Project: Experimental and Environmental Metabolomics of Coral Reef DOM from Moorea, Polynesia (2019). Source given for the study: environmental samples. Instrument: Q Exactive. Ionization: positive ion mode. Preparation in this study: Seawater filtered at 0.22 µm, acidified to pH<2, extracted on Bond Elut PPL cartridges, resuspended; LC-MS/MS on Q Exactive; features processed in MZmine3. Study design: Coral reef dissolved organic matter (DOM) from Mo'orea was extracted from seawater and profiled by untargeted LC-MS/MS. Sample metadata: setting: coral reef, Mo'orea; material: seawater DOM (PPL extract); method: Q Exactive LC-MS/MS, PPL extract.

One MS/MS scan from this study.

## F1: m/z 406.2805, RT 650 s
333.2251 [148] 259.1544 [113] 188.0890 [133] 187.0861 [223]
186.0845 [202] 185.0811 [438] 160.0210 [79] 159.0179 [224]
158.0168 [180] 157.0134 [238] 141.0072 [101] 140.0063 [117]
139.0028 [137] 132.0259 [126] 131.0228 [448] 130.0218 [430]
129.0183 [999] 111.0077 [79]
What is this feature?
C20H40NO7+; most likely C20H36O7 as [M+NH4]+. No structure assigned.
